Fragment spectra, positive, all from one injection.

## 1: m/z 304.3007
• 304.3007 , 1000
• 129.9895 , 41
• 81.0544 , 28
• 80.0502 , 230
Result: Likely Cetylpyridinium, CCCCCCCCCCCCCCCC[n+]1ccccc1 or a close isomer (C21H38N, [M]+). (p = 0.80). It comes off at 12.0 min.
Assigned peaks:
80.0502 = C5H6N+
304.3007 = C21H38N+ precursor
Structure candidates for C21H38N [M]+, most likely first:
Cetylpyridinium, CCCCCCCCCCCCCCCC[n+]1ccccc1, p=0.80
none of these, p=0.20

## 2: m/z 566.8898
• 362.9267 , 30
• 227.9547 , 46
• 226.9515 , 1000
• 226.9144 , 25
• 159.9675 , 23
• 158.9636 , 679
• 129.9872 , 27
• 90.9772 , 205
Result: Reads as inorganic or metal-containing ion. (p = 0.80). It comes off at 12.0 min.

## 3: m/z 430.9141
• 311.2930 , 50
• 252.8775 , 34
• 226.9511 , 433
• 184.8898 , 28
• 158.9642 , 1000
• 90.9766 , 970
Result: Likely salt cluster ion: C6H6O12Na7+. (p = 0.84). It comes off at 12.2 min.

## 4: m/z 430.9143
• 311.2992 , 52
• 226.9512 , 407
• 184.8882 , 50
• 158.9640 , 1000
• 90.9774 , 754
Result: Likely salt cluster ion: C6H6O12Na7+. (p = 0.84). It comes off at 12.2 min.

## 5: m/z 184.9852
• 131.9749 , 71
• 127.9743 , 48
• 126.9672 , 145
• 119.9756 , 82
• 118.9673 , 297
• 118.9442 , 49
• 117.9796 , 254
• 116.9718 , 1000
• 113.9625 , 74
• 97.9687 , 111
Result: Reads as inorganic or metal-containing ion. (p = 0.80). It comes off at 12.3 min.

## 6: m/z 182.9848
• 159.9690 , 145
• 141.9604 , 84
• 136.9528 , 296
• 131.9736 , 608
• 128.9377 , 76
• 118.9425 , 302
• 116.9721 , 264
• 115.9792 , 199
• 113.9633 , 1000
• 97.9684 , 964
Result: Reads as inorganic or metal-containing ion. (p = 0.80). It comes off at 12.4 min.

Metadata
Species: Mus musculus
Acquired on: impact
Study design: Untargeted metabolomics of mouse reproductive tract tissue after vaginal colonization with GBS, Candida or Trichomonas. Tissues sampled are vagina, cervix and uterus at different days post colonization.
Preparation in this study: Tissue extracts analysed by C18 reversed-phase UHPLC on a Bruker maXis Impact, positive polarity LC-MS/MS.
Run details: material: vagina; treatment: Trichomonas colonization; method: C18 RP-UHPLC positive maXis Impact
Repository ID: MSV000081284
